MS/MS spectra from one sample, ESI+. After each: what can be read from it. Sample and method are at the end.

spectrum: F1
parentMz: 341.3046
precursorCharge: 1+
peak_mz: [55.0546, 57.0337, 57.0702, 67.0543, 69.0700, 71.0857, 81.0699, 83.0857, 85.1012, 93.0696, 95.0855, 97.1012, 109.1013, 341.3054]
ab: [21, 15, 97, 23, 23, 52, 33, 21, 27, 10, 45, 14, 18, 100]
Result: Probably MG 18:0, C21H42O4, as [M+H-H2O]+.
Assigned peaks: 341.3054 = C21H41O3+ precursor; 109.1013 = C8H13+; 97.1012 = C7H13+; 95.0855 = C7H11+; 93.0696 = C7H9+; 85.1012 = C6H13+; 83.0857 = C6H11+; 81.0699 = C6H9+; 71.0857 = C5H11+; 69.0700 = C5H9+; 67.0543 = C5H7+; 57.0702 = C4H9+; 57.0337 = C3H5O+; 55.0546 = C4H7+

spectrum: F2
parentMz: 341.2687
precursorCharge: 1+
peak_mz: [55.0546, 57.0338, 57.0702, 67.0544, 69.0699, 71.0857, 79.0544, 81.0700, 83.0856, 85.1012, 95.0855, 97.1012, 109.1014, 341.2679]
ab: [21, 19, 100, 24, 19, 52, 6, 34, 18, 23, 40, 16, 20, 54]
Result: Best ion formula, uncertain: C20H37O4+. The call may need more than this one scan.
Assigned peaks: 341.2679 = C20H37O4+ precursor; 109.1014 = C8H13+; 97.1012 = C7H13+; 95.0855 = C7H11+; 85.1012 = C6H13+; 83.0856 = C6H11+; 81.0700 = C6H9+; 79.0544 = C6H7+; 71.0857 = C5H11+; 69.0699 = C5H9+; 67.0544 = C5H7+; 57.0702 = C4H9+; 57.0338 = C3H5O+; 55.0546 = C4H7+

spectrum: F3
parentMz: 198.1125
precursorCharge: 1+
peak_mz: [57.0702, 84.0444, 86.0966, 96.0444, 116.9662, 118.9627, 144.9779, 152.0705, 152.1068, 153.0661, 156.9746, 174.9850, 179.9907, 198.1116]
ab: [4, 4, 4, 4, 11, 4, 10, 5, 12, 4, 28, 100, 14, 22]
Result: Best ion formula, uncertain: C10H16NO3+. The call may need more than this one scan. Much of the strong signal is not assigned to this ion.

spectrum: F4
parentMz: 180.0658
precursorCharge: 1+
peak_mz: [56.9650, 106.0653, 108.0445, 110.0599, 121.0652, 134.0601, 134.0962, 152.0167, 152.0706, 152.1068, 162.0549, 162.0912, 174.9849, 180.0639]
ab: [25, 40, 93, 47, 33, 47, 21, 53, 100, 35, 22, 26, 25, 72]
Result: Mass differences fit H2O to 162.0549, CO to 152.0706, CH2O2 to 134.0601, C2H2O3 to 106.0653. By mass alone: 152.0706 C8H10NO2+, 121.0652 C8H9O+, 110.0599 C6H8NO+, 108.0445 C6H6NO+, 106.0653 C7H8N+. No formula scored well. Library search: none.

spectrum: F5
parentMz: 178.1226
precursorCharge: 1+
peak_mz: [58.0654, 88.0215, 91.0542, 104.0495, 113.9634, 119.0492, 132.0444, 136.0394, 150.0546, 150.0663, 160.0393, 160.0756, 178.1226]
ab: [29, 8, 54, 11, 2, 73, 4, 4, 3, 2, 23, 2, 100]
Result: Tentatively trimethyl(phenacyl)azanium, C[N+](C)(C)CC(=O)c1ccccc1 (C11H16NO, [M]+).
Assigned peaks: 178.1226 = C11H16NO+ precursor; 119.0492 = C8H7O+ (C3H9N lost); 104.0495 = C7H6N+ (C4H10O lost); 91.0542 = C7H7+ (C4H9NO lost); 58.0654 = C3H8N+ (C8H8O lost)
Ranked candidates for C11H16NO [M]+: trimethyl(phenacyl)azanium, C[N+](C)(C)CC(=O)c1ccccc1 0.51; none of these 0.49

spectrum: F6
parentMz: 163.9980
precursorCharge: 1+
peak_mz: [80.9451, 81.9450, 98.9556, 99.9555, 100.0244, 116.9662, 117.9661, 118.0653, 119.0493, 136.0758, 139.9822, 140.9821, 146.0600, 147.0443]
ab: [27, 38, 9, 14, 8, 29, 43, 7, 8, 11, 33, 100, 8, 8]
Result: Reads as inorganic or metal-containing ion.

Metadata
Instrument: Q Exactive
Study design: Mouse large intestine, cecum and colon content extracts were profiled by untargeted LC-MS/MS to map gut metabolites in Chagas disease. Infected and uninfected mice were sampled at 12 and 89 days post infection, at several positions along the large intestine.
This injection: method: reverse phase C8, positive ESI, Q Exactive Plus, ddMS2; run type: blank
Data set: Mice GIMap Large-Intestine Positive
